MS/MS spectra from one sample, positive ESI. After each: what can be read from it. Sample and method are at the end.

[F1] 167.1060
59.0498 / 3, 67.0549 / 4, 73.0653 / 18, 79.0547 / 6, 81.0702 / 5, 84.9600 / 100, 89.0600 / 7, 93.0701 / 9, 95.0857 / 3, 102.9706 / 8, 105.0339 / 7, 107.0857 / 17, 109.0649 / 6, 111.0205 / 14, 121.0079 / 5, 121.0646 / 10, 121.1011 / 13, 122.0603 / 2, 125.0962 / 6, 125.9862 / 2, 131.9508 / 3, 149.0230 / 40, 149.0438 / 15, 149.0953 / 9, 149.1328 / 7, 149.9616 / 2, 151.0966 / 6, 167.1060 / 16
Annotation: Likely formula C10H14O2 ([M+H]+, ion C10H15O2+). Some main peaks are unassigned, so the spectrum may be mixed. RT 3.9 min.

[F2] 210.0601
55.0550 / 3, 59.0497 / 12 [C3H7O+ loss of C3H5NO6], 79.0549 / 3, 81.0341 / 4 [C5H5O+ loss of CH7NO6], 81.0703 / 3, 87.0446 / 4, 89.0604 / 3, 90.0215 / 3, 91.0545 / 4, 93.0705 / 4, 95.0861 / 6, 97.0649 / 3, 105.0336 / 18, 105.0706 / 3, 107.0857 / 5, 109.0650 / 3, 109.1015 / 7, 111.0078 / 25 [C5H3O3+ loss of CH9NO4], 123.0798 / 4, 129.0181 / 100 [C5H5O4+ loss of CH7NO3], 135.1167 / 4, 139.0023 / 53, 145.0997 / 3, 147.0284 / 11 [C5H7O5+ loss of CH5NO2], 149.0592 / 26, 157.0127 / 23 [C6H5O5+ loss of 2 H2O + NH3], 163.0277 / 5, 168.9242 / 3
Annotation: [M+NH4]+ of C6H8O7, probably Citric acid, O=C(O)CC(O)(CC(=O)O)C(=O)O. RT 3.9 min.
Chance of each structure for C6H8O7 [M+NH4]+: 0.83 Citric acid, O=C(O)CC(O)(CC(=O)O)C(=O)O; 0.17 not listed

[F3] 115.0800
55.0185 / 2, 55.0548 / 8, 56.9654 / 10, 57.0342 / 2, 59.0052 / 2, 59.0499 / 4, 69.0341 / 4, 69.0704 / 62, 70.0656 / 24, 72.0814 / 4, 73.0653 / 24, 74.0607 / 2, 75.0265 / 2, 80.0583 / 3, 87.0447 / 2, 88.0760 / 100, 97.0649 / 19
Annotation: No formula scored well. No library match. RT 3.9 min.

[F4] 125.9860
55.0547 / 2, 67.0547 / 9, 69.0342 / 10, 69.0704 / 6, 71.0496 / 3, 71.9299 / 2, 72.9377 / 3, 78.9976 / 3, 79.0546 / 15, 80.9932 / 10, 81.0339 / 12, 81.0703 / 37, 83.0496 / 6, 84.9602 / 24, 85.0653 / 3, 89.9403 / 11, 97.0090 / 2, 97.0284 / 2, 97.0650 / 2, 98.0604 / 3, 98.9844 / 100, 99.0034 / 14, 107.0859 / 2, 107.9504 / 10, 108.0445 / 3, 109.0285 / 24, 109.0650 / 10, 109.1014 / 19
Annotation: No formula scored well. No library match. RT 3.8 min.

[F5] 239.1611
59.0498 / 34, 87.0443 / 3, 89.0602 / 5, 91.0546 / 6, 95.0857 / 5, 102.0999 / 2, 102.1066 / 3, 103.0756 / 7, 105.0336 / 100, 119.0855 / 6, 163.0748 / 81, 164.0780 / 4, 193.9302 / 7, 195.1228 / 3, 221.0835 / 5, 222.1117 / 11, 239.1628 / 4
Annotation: Tentative composition C12H24NaO3+. This ion alone may not settle the call. RT 3.9 min.

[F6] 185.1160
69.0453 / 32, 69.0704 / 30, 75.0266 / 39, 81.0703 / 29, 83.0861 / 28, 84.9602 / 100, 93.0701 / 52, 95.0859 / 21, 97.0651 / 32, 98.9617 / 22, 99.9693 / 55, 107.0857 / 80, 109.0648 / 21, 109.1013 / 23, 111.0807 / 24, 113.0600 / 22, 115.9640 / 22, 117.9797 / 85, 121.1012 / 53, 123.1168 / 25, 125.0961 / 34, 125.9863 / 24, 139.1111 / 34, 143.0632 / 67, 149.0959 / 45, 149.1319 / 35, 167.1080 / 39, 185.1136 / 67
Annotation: Mass differences fit 2 H2O to 149.0959, CH2O2 to 139.1111, C2H4O2 to 125.0961, CH2O2 + H2O to 121.1012. Low-mass fragments fit 125.0961 C8H13O+, 123.1168 C9H15+, 121.1012 C9H13+, 113.0600 C6H9O2+, 111.0807 C7H11O+, 109.1013 C8H13+, 109.0648 C7H9O+, 107.0857 C8H11+, 97.0651 C6H9O+, 95.0859 C7H11+, 93.0701 C7H9+, 83.0861 C6H11+, 81.0703 C6H9+, 69.0704 C5H9+. No formula scored well. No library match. RT 3.9 min.

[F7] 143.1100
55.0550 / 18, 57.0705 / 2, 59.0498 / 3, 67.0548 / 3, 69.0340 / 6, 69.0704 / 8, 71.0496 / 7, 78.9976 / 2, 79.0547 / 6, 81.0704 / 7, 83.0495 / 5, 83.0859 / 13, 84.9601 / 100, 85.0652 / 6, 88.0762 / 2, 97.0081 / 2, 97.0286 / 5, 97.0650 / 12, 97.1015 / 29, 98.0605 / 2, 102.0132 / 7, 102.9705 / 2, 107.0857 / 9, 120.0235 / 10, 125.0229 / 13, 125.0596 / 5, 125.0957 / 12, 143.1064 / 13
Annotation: No formula scored well. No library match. RT 3.8 min.

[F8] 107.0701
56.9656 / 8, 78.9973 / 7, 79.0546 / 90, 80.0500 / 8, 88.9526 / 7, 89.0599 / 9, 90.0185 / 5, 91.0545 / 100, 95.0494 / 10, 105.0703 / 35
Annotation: Ion formula C4H11O3+; adduct and structure open. A better scan would help confirm this. Some main peaks are unassigned, so the spectrum may be mixed. RT 4.0 min.

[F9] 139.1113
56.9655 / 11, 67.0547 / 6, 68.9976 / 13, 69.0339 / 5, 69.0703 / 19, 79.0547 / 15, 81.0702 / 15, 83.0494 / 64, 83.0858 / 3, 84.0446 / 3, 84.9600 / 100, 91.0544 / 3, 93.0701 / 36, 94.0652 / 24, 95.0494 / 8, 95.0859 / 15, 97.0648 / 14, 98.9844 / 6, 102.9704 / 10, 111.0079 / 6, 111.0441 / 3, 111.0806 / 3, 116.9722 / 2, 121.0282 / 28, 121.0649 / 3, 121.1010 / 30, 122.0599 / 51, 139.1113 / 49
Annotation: Ion formula C9H15O+; adduct and structure open. RT 4.0 min.

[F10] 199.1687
55.0549 / 5 [C4H7+ loss of C8H16O2], 67.0549 / 3, 69.0339 / 7 [C4H5O+ loss of C8H18O], 69.0704 / 100 [C5H9+ loss of C7H14O2], 70.0736 / 2, 74.0969 / 21, 79.0544 / 2, 81.0704 / 3, 83.0494 / 2, 83.0860 / 6 [C6H11+ loss of C6H12O2], 93.0703 / 3, 95.0857 / 5 [C7H11+ loss of C5H12O2], 97.0649 / 2, 100.0758 / 5, 107.0856 / 7 [C8H11+ loss of C4H12O2], 109.1013 / 2, 111.0440 / 2, 111.1167 / 46 [C8H15+ loss of C4H8O2], 121.1006 / 3, 125.0958 / 2, 128.9505 / 2, 135.0447 / 2, 135.0800 / 6, 139.0749 / 2, 153.0910 / 9, 163.1476 / 2, 176.9806 / 2, 181.0858 / 6
Annotation: Likely formula C12H22O2 ([M+H]+, ion C12H23O2+). RT 4.0 min.

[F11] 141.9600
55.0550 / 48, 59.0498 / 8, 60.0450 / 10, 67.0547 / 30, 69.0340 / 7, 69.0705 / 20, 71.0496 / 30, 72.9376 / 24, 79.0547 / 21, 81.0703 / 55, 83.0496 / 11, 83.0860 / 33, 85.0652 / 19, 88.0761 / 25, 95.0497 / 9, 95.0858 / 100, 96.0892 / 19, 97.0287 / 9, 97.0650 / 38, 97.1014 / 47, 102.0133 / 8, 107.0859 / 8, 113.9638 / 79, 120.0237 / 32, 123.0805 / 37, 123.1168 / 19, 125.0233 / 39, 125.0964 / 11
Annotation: No formula scored well. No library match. RT 4.0 min.

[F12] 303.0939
69.0704 / 100 [C5H9+], 72.9156 / 5, 111.1167 / 91, 113.0596 / 8 [C6H9O2+ loss of C7H7N2NaO3], 113.9317 / 6, 156.0263 / 47 [C4H7NNaO4+ loss of C9H9NO], 188.0681 / 34 [C9H11NNaO2+ loss of C4H5NO3], 199.1688 / 8, 258.0729 / 10 [C12H13NNaO4+ loss of CH3NO], 271.8740 / 8, 303.0949 / 46 [C13H16N2NaO5+ precursor]
Annotation: Tentatively Asp-Phe, NC(CC(=O)O)C(=O)NC(Cc1ccccc1)C(=O)O or a related isomer (C13H16N2O5, [M+Na]+). RT 3.9 min.
Chance of each structure for C13H16N2O5 [M+Na]+: 0.33 Asp-Phe, NC(CC(=O)O)C(=O)NC(Cc1ccccc1)C(=O)O; 0.15 H-phe-asp-oh, NC(Cc1ccccc1)C(=O)NC(CC(=O)O)C(=O)O; 0.06 beta-aspartyl-phenylalanine, NC(CC(=O)NC(Cc1ccccc1)C(=O)O)C(=O)O; 0.03 NC(CC(=O)O)C(=O)OC(=O)C(N)Cc1ccccc1; 0.43 not listed

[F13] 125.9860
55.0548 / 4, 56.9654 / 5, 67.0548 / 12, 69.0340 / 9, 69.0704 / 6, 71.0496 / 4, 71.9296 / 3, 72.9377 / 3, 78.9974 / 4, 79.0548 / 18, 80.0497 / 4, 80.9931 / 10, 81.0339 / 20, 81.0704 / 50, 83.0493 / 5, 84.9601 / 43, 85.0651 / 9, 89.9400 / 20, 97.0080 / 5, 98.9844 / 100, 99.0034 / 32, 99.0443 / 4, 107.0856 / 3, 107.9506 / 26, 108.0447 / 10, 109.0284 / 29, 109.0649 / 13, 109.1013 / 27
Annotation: No formula scored well. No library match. RT 4.0 min.

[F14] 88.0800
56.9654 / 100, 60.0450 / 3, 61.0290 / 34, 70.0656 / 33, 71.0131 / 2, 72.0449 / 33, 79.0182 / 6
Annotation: No formula scored well. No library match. RT 4.1 min.

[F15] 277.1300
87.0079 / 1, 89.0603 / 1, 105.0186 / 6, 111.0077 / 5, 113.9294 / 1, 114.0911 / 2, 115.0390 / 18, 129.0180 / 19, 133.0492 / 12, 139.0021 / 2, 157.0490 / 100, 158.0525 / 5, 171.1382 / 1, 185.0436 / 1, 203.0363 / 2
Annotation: Low-mass fragments fit 115.0390 C5H7O3+, 105.0186 C3H5O4+. No formula scored well. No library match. RT 3.8 min.

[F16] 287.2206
63.0000 / 10, 69.0704 / 77 [C5H9+], 91.0548 / 8 [C7H7+ loss of C9H24O4], 98.9843 / 10, 107.0495 / 12 [C7H7O+ loss of C9H24O3], 111.1168 / 76 [C8H15+ loss of C8H16O4], 113.9638 / 10, 119.0854 / 100 [C9H11+ loss of C7H20O4], 124.9998 / 7, 135.0805 / 27 [C9H11O+ loss of C7H20O3], 158.9726 / 6
Annotation: [M+H]+ of C16H30O4, probably 2,2,4-Trimethyl-1,3-pentadienol diisobutyrate, CC(C)C(=O)OCC(C)(C)C(OC(=O)C(C)C)C(C)C. RT 3.9 min.
Chance of each structure for C16H30O4 [M+H]+: 0.80 2,2,4-Trimethyl-1,3-pentadienol diisobutyrate, CC(C)C(=O)OCC(C)(C)C(OC(=O)C(C)C)C(C)C; 0.20 not listed

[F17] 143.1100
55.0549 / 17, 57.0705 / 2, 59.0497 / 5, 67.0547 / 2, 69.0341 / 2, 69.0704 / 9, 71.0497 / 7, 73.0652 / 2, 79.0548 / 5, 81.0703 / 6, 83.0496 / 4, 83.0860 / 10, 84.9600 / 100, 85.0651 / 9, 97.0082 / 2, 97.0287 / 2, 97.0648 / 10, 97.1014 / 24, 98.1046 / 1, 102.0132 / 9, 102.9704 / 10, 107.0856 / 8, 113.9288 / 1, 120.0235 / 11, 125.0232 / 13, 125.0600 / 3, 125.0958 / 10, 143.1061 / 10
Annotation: No formula scored well. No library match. RT 4.1 min.

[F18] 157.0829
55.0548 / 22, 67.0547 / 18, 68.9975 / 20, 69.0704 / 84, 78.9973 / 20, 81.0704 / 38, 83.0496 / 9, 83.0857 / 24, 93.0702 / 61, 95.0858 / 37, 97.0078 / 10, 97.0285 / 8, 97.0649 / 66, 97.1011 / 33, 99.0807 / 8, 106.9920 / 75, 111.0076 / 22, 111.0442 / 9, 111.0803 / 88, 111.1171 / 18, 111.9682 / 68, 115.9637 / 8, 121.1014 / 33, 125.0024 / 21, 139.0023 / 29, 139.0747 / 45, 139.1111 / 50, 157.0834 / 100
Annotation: Tentative composition C6H14NaO3+. A better scan would help confirm this. RT 4.0 min.

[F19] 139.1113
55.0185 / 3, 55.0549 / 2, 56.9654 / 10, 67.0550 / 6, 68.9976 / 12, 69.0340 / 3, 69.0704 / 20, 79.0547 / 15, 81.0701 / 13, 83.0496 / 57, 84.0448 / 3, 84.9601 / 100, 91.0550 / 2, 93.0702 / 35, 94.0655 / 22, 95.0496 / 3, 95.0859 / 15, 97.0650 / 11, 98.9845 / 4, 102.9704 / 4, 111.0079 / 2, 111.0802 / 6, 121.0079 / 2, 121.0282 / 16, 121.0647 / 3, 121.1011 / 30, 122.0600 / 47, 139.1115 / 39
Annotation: Ion formula C9H15O+; adduct and structure open. RT 3.8 min.

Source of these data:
Organisms in the study include: Bacteria, Fungi
MS platform: Q Exactive Plus
Study design: Building material coupons (OSB, MDF, gypsum, mold-resistant gypsum) were naturally inoculated at three locations, then wetted or kept dry at high humidity and swabbed over 30 days. Metabolomics, amplicon sequencing and qPCR were used to follow microbial and metabolic succession.
Material: building material coupon swab
Setting: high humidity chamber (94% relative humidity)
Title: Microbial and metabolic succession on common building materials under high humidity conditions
